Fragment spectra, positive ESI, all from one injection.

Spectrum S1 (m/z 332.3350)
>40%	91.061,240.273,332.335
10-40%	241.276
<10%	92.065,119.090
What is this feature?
Ion formula C23H42N+; adduct and structure open. This scan alone may not settle the call. Much of the strong signal is not assigned to this ion. RT 7.0 min.

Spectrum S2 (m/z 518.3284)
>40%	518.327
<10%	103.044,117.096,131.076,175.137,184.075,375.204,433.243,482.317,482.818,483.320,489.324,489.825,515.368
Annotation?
Ion formula probably C26H49NO7P+. This scan alone may not settle the call. RT 7.1 min.

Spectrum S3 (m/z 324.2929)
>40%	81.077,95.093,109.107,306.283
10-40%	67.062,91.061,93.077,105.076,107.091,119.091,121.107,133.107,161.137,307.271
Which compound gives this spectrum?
Ion formula probably C20H38NO2+. This scan alone may not settle the call. Much of the strong signal is not assigned to this ion. RT 7.2 min.

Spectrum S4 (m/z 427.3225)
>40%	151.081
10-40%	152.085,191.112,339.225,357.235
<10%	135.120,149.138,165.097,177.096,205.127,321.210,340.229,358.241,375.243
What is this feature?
Ion C28H43O3+, likely [M+H]+ of C28H42O3; structure open. Much of the strong signal is not assigned to this ion. RT 7.3 min.

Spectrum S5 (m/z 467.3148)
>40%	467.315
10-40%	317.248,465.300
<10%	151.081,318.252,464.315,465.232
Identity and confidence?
Ion formula probably C28H44NaO4+. This scan alone may not settle the call. RT 7.3 min.

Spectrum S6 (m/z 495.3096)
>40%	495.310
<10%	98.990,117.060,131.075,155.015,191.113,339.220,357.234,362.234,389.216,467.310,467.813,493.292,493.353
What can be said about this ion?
Ion formula C24H48O8P+; adduct and structure open. This scan alone may not settle the call. RT 7.3 min.

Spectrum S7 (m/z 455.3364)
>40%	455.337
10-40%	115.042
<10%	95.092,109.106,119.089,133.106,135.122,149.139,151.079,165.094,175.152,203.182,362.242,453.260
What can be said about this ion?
Ion formula probably C24H48NaO6+. This scan alone may not settle the call. RT 7.3 min.

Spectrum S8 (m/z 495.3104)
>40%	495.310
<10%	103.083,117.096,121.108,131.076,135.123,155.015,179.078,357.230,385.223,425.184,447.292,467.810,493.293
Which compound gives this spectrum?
Ion formula C24H48O8P+; adduct and structure open. This scan alone may not settle the call. RT 7.3 min.

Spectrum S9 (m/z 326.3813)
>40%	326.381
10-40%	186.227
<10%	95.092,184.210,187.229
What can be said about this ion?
Ion formula probably C22H48N+. This scan alone may not settle the call. RT 7.4 min.

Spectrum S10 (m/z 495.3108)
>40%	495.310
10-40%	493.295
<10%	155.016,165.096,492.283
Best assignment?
Ion formula probably C24H48O8P+. This scan alone may not settle the call. RT 7.4 min.

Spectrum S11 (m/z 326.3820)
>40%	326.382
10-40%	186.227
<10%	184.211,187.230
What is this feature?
Ion formula C22H48N+; adduct and structure open. This scan alone may not settle the call. RT 7.6 min.

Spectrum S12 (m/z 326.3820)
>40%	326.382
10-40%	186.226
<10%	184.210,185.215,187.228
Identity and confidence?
Ion formula C22H48N+; adduct and structure open. This scan alone may not settle the call. RT 7.6 min.

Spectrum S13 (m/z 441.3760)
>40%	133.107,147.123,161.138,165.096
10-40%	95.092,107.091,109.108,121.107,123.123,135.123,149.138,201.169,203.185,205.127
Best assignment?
Ion formula probably C30H49O2+. Much of the strong signal is not assigned to this ion. RT 7.6 min.

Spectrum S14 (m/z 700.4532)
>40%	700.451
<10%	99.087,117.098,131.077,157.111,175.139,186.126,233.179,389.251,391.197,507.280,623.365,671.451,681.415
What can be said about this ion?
No confident match or formula. RT 7.9 min.

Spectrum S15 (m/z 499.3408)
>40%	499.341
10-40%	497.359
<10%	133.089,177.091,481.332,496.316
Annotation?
Ion formula probably C29H48NaO5+. This scan alone may not settle the call. RT 8.1 min.

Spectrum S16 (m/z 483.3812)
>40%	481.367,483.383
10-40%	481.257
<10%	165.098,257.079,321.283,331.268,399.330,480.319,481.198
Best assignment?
Ion formula probably C30H52NaO3+. This scan alone may not settle the call. RT 8.1 min.

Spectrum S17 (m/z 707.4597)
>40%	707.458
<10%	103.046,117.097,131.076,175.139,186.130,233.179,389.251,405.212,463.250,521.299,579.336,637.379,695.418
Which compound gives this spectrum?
Ion formula probably C34H68NaO13+. This scan alone may not settle the call. RT 8.1 min.

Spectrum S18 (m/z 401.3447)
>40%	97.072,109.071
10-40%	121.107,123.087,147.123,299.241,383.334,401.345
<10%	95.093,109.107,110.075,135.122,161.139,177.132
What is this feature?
Ion C27H45O2+, likely [M+H]+ of C27H44O2; structure open. Much of the strong signal is not assigned to this ion. RT 8.2 min.

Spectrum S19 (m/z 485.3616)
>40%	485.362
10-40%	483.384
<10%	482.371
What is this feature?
Ion formula C29H50NaO4+; adduct and structure open. This ion alone may not settle the call. RT 8.3 min.

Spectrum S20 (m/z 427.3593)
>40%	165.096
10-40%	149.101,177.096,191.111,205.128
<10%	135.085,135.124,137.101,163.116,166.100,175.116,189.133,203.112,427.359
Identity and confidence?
Ion formula C29H47O2+; adduct and structure open. This scan alone may not settle the call. Much of the strong signal is not assigned to this ion. RT 8.3 min.

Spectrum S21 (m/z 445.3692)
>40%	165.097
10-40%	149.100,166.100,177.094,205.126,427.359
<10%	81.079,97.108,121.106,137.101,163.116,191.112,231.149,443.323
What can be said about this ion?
Ion formula C29H49O3+; adduct and structure open. This scan alone may not settle the call. Much of the strong signal is not assigned to this ion. RT 8.3 min.

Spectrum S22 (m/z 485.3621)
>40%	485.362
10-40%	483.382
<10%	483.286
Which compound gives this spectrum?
Ion formula C29H50NaO4+; adduct and structure open. This ion alone may not settle the call. RT 8.3 min.

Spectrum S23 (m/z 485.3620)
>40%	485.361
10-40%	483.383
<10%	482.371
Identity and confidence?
Ion formula C29H50NaO4+; adduct and structure open. This ion alone may not settle the call. RT 8.4 min.

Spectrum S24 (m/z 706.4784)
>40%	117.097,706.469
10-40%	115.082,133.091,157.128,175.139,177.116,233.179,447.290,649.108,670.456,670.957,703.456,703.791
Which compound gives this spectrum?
Neutral losses: 2 H2O to 670.456. RT 9.0 min.

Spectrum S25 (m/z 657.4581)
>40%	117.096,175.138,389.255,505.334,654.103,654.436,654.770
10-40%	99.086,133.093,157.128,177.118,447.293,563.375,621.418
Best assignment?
Ion formula probably C34H66NaO10+. The call may need more than this one scan. Much of the strong signal is not assigned to this ion. RT 9.5 min.

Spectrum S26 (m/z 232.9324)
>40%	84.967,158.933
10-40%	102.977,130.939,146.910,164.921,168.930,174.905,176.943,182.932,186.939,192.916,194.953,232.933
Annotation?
Likely inorganic or metal-containing ion. RT 12.5 min.

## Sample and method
Sample origin: Mus musculus
Instrument: impact
Sample metadata: treatment: Trypanosoma cruzi infection (CL+Luc); infection phase: post; time: day 7 post-infection; latitude and longitude as deposited: 32.84 N, 117.26 W; material: feces; health: Chagas disease (infected); method: LC-MS C18 positive ESI, maXis Impact; extract: 50% methanol
Repository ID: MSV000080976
